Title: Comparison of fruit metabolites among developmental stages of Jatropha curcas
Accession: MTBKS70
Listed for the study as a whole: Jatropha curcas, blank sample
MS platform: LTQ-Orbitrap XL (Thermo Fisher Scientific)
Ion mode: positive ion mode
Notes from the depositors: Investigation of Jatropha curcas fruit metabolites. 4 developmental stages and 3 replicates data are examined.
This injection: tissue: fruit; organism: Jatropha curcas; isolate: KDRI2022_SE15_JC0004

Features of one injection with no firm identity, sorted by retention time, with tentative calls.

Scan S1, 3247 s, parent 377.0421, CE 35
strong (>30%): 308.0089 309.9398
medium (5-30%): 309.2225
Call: Reads as inorganic or metal-containing ion. A better scan would help confirm this.

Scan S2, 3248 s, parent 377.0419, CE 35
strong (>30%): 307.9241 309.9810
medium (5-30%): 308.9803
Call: Reads as inorganic or metal-containing ion. A better scan would help confirm this.

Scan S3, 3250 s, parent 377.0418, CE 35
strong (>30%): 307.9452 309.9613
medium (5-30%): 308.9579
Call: Reads as inorganic or metal-containing ion. A better scan would help confirm this.

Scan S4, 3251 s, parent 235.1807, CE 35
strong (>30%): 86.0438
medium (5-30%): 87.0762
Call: Ion formula probably C14H23N2O+. Some main peaks are unassigned, so the spectrum may be mixed.

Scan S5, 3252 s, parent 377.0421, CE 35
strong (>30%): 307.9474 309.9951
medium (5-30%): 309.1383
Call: Reads as inorganic or metal-containing ion. A better scan would help confirm this.

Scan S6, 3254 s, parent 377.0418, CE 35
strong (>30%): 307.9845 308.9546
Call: Reads as inorganic or metal-containing ion. A better scan would help confirm this.

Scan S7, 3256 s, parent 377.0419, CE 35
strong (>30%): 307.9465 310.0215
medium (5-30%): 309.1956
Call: Reads as inorganic or metal-containing ion. A better scan would help confirm this.

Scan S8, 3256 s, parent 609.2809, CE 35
strong (>30%): 397.1755 [C22H25N2O5+] 398.2152 448.1927 449.2285 578.2805
medium (5-30%): 195.0726 366.2321 436.2692 437.1649 592.1788
Call: [M+H]+ of C33H40N2O9; best candidate, uncertain: Reserpine, COC(=O)C1C2CC3c4[nH]c5cc(OC)ccc5c4CCN3CC2CC(OC(=O)c2cc(OC)c(OC)c(OC)c2)C1OC. A better scan would help confirm this.
Ranked candidates for C33H40N2O9 [M+H]+: 52% Reserpine, COC(=O)C1C2CC3c4[nH]c5cc(OC)ccc5c4CCN3CC2CC(OC(=O)c2cc(OC)c(OC)c(OC)c2)C1OC | 10% Methoserpidine, COC(=O)C1C2CC3c4[nH]c5ccc(OC)cc5c4CCN3CC2CC(OC(=O)c2cc(OC)c(OC)c(OC)c2)C1OC | 38% none of these

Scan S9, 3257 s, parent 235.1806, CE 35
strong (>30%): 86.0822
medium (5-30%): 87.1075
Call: Ion formula probably C14H23N2O+. Some main peaks are unassigned, so the spectrum may be mixed.

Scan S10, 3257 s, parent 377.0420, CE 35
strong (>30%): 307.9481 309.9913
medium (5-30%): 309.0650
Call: Reads as inorganic or metal-containing ion. A better scan would help confirm this.

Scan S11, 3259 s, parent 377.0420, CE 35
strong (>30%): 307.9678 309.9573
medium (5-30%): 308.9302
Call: Reads as inorganic or metal-containing ion. A better scan would help confirm this.

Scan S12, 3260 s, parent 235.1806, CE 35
strong (>30%): 86.0595 [C4H8NO+]
medium (5-30%): 87.0759
Call: Ion formula probably C14H23N2O+. A better scan would help confirm this.

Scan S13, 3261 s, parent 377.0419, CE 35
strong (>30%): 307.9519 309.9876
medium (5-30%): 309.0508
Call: Reads as inorganic or metal-containing ion.

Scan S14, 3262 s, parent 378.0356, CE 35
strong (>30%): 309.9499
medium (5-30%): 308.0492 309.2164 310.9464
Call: Reads as inorganic or metal-containing ion. A better scan would help confirm this.

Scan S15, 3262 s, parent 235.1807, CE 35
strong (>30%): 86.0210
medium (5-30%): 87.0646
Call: Ion formula probably C14H23N2O+. A better scan would help confirm this. Some main peaks are unassigned, so the spectrum may be mixed.

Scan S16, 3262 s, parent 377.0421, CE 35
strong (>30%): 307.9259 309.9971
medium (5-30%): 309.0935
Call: Reads as inorganic or metal-containing ion. A better scan would help confirm this.

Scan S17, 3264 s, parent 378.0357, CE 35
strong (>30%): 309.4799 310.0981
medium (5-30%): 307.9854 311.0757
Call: Reads as inorganic or metal-containing ion. A better scan would help confirm this.

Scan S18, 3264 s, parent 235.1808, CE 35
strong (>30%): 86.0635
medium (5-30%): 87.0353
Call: Ion formula probably C14H23N2O+. A better scan would help confirm this. Some main peaks are unassigned, so the spectrum may be mixed.

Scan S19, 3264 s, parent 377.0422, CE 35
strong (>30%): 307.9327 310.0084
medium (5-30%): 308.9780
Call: Reads as inorganic or metal-containing ion. A better scan would help confirm this.

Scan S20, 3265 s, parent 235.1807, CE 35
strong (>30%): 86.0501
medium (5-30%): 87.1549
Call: Ion formula probably C14H23N2O+. A better scan would help confirm this. Some main peaks are unassigned, so the spectrum may be mixed.

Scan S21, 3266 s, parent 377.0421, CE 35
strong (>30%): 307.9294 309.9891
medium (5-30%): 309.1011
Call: Reads as inorganic or metal-containing ion. A better scan would help confirm this.

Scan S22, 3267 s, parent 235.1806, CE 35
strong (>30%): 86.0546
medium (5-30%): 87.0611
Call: Ion formula probably C14H23N2O+. A better scan would help confirm this. Some main peaks are unassigned, so the spectrum may be mixed.

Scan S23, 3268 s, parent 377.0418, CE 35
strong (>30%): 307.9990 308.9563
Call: Reads as inorganic or metal-containing ion. A better scan would help confirm this.

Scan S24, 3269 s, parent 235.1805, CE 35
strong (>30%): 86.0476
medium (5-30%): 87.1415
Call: Ion formula probably C14H23N2O+. A better scan would help confirm this.

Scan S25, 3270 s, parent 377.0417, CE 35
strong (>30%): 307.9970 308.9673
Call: Reads as inorganic or metal-containing ion. A better scan would help confirm this.

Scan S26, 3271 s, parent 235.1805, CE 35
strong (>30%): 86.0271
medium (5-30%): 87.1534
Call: Ion formula probably C14H23N2O+. A better scan would help confirm this. Some main peaks are unassigned, so the spectrum may be mixed.

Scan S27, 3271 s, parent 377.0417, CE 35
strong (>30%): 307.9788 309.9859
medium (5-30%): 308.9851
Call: Reads as inorganic or metal-containing ion. A better scan would help confirm this.

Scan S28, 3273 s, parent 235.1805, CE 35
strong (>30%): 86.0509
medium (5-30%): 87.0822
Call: Ion formula probably C14H23N2O+. Some main peaks are unassigned, so the spectrum may be mixed.

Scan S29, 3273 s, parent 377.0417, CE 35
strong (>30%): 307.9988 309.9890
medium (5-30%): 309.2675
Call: Reads as inorganic or metal-containing ion. A better scan would help confirm this.

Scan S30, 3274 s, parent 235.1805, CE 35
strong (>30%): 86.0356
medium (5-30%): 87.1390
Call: Ion formula probably C14H23N2O+. A better scan would help confirm this. Some main peaks are unassigned, so the spectrum may be mixed.
